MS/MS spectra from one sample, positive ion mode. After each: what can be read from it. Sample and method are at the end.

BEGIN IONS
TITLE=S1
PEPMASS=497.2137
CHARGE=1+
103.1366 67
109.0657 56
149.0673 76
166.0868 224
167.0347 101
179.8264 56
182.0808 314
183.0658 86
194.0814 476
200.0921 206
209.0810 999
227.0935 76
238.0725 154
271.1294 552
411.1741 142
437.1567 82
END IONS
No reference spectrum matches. Candidate ion formulas, none certain: C23H33N2O10+ (89% of fragment height). Fragments with one fitting formula: 109.0657 C7H9O+. Observed at 2.1 min.

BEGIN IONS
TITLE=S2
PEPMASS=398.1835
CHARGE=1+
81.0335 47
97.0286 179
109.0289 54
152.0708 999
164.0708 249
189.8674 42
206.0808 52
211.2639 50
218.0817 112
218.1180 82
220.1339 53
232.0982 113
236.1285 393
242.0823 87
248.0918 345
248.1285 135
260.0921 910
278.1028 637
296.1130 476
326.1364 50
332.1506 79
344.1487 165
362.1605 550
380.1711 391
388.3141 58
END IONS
Likely formula C19H27NO8 ([M+H]+, ion C19H28NO8+). Estimated probability 0.81. Observed at 2.6 min.
Fragment ions: 81.0335: C5H5O+; 97.0286: C5H5O2+; 109.0289: C6H5O2+; 152.0708: C8H10NO2+; 164.0708: C9H10NO2+; 206.0808: C11H12NO3+; 218.0817: C12H12NO3+; 218.1180: C13H16NO2+; 220.1339: C13H18NO2+; 232.0982: C13H14NO3+; 236.1285: C13H18NO3+; 248.0918: C13H14NO4+; 248.1285: C14H18NO3+; 278.1028: C14H16NO5+; 296.1130: C14H18NO6+; 332.1506: C18H22NO5+ loss of CH6O3; 344.1487: C19H22NO5+ loss of 3 H2O; 362.1605: C19H24NO6+ loss of 2 H2O; 380.1711: C19H26NO7+ loss of H2O

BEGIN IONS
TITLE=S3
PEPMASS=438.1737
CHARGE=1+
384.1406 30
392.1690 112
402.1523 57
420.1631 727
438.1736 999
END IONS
Likely formula C19H29NO9 ([M+Na]+, ion C19H29NNaO9+). Estimated probability 0.73. Observed at 2.3 min.
Fragment ions: 392.1690: C18H27NNaO7+ loss of CH2O2; 420.1631: C19H27NNaO8+ loss of H2O; 438.1736: precursor

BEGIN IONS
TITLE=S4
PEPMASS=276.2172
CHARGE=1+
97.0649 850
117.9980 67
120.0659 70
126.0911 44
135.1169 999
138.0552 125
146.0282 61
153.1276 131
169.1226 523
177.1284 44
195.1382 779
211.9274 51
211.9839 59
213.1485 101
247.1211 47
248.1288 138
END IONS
Tentative composition C14H30NO4+. Estimated probability 0.76. Observed at 2.2 min.
Fragment ions: 97.0649: C6H9O+; 135.1169: C10H15+; 177.1284: C12H17O+ loss of C2H13NO3; 195.1382: C12H19O2+ loss of C2H11NO2; 213.1485: C12H21O3+ loss of C2H9NO

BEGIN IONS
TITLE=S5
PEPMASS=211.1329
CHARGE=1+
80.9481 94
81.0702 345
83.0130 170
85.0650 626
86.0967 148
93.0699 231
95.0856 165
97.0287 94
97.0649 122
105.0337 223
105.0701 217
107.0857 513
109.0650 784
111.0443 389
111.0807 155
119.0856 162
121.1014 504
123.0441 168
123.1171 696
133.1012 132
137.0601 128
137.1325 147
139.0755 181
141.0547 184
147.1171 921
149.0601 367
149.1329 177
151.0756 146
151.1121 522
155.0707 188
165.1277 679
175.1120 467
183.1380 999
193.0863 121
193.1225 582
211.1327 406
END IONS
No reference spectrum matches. Formula: undetermined. Neutral losses: H2O to 193.1225, CO to 183.1380, CH2O2 to 165.1277, CH2O2 + H2O to 147.1171. Fragments with one fitting formula: 149.1329 C11H17+, 147.1171 C11H15+, 137.1325 C10H17+, 133.1012 C10H13+, 123.1171 C9H15+, 121.1014 C9H13+, 119.0856 C9H11+, 107.0857 C8H11+, 105.0701 C8H9+, 95.0856 C7H11+, 93.0699 C7H9+, 86.0967 C5H12N+, 83.0130 C4H3O2+, 81.0702 C6H9+. Observed at 3.2 min.

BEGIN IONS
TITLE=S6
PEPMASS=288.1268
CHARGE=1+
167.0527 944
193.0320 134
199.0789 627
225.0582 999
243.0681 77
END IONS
Likely formula C13H18O4S ([M+NH4]+, ion C13H22NO4S+). Estimated probability 0.76. Observed at 2.6 min.
Fragment ions: 167.0527: C9H11OS+; 193.0320: C10H9O2S+ loss of C3H13NO2; 199.0789: C10H15O2S+ loss of C3H7NO2; 225.0582: C11H13O3S+ loss of C2H9NO; 243.0681: C11H15O4S+ loss of C2H7N

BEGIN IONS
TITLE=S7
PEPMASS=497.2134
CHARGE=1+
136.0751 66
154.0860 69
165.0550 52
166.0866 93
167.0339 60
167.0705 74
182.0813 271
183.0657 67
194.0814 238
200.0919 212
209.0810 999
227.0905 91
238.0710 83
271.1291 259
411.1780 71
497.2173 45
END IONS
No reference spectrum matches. Candidate ion formulas, none certain: C23H33N2O10+ (97% of fragment height). Top candidate: [M+H]+ of C23H32N2O10. Under C23H33N2O10+: fragments: 411.1780 C19H27N2O8+, 271.1291 C12H19N2O5+, 238.0710 C11H12NO5+, 227.0905 C11H15O5+, 209.0810 C11H13O4+, 200.0919 C9H14NO4+, 194.0814 C10H12NO3+, 183.0657 C9H11O4+, 182.0813 C9H12NO3+, 167.0705 C9H11O3+, 167.0339 C8H7O4+, 166.0866 C9H12NO2+, 165.0550 C9H9O3+, 154.0860 C8H12NO2+, 136.0751 C8H10NO+. Observed at 2.2 min.

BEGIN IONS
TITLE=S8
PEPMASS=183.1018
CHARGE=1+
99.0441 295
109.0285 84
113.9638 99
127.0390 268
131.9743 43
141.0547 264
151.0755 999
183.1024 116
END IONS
Likely formula C10H14O3 ([M+H]+, ion C10H15O3+). Estimated probability 0.86. Observed at 2.4 min.
Structure candidates for C10H14O3 [M+H]+, most likely first: methyl 2-methyl-5-propan-2-ylfuran-3-carboxylate, COC(=O)c1cc(C(C)C)oc1C: 0.11; methyl 5,5-dimethyl-3-oxocyclohexene-1-carboxylate, COC(=O)C1=CC(=O)CC(C)(C)C1: 0.07; none of these: 0.82
Fragment ions: 99.0441: C5H7O2+ loss of C5H8O; 109.0285: C6H5O2+ loss of C4H10O; 127.0390: C6H7O3+ loss of C4H8; 141.0547: C7H9O3+ loss of C3H6; 151.0755: C9H11O2+ loss of CH4O; 183.1024: precursor

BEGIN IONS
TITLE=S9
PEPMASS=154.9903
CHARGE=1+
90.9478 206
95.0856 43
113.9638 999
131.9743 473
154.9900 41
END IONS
Likely iron adduct ion: FeC4H7N2O+. Estimated probability 0.92. Observed at 2.8 min.

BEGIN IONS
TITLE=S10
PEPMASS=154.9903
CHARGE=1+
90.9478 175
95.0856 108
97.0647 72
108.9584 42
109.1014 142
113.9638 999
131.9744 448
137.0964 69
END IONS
Likely iron adduct ion: FeC4H7N2O+. Estimated probability 0.92. Observed at 3.1 min.

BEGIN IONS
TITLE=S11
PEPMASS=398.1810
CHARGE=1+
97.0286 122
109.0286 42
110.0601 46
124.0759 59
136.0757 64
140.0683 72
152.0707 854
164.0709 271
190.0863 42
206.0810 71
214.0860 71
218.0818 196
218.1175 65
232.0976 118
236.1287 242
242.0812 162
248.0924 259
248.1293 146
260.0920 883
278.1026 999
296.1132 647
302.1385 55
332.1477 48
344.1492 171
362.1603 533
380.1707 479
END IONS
Likely formula C19H27NO8 ([M+H]+, ion C19H28NO8+). Estimated probability 0.81. Observed at 2.6 min.
Fragment ions: 97.0286: C5H5O2+; 109.0286: C6H5O2+; 110.0601: C6H8NO+; 124.0759: C7H10NO+; 136.0757: C8H10NO+; 152.0707: C8H10NO2+; 164.0709: C9H10NO2+; 190.0863: C11H12NO2+; 206.0810: C11H12NO3+; 214.0860: C13H12NO2+; 218.0818: C12H12NO3+; 218.1175: C13H16NO2+; 232.0976: C13H14NO3+; 236.1287: C13H18NO3+; 248.0924: C13H14NO4+; 248.1293: C14H18NO3+; 278.1026: C14H16NO5+; 296.1132: C14H18NO6+; 302.1385: C17H20NO4+ loss of C2H8O4; 344.1492: C19H22NO5+ loss of 3 H2O; 362.1603: C19H24NO6+ loss of 2 H2O; 380.1707: C19H26NO7+ loss of H2O

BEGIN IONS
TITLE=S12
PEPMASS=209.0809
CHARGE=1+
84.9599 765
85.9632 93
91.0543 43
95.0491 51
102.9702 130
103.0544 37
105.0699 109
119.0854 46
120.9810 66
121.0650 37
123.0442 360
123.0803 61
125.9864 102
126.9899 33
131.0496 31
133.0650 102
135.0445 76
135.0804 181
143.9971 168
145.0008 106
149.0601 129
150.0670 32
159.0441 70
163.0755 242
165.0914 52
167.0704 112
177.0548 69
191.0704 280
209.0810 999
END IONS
Likely formula C11H12O4 ([M+H]+, ion C11H13O4+). Estimated probability 0.75. Observed at 2.9 min.
Fragment ions: 91.0543: C7H7+; 95.0491: C6H7O+; 103.0544: C8H7+; 105.0699: C8H9+; 119.0854: C9H11+ loss of C2H2O4; 121.0650: C8H9O+ loss of C3H4O3; 123.0442: C7H7O2+ loss of C4H6O2; 123.0803: C8H11O+ loss of C3H2O3; 131.0496: C9H7O+ loss of C2H6O3; 133.0650: C9H9O+ loss of C2H4O3; 135.0445: C8H7O2+ loss of C3H6O2; 135.0804: C9H11O+ loss of C2H2O3; 149.0601: C9H9O2+ loss of C2H4O2; 159.0441: C10H7O2+ loss of CH6O2; 163.0755: C10H11O2+ loss of CH2O2; 165.0914: C10H13O2+ loss of CO2; 167.0704: C9H11O3+ loss of C2H2O; 177.0548: C10H9O3+ loss of CH4O; 191.0704: C11H11O3+ loss of H2O; 209.0810: precursor

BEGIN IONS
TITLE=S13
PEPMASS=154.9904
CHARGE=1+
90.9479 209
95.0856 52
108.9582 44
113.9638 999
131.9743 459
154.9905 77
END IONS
Likely iron adduct ion: FeC4H7N2O+. Estimated probability 0.92. Observed at 3.5 min.

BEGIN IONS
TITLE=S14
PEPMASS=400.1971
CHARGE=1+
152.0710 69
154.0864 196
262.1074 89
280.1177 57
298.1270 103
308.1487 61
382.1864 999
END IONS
Likely formula C19H29NO8 ([M+H]+, ion C19H30NO8+). A better scan would help confirm this. Estimated probability 0.84. Observed at 2.7 min.
Fragment ions: 152.0710: C8H10NO2+; 154.0864: C8H12NO2+; 280.1177: C14H18NO5+; 298.1270: C14H20NO6+; 308.1487: C16H22NO5+ loss of C3H8O3; 382.1864: C19H28NO7+ loss of H2O

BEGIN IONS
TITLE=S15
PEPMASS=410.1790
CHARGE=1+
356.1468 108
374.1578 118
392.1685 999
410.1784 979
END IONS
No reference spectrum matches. Candidate ion formulas, none certain: C18H29NNaO8+ (96% of fragment height). Top candidate: [M+Na]+ of C18H29NO8. Neutral losses: H2O to 392.1685, 2 H2O to 374.1578, 3 H2O to 356.1468. Observed at 2.3 min.

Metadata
Organism: Bacillus subtilis
Acquired on: Q Exactive
Project: Bacillus-Fungus interaction IV
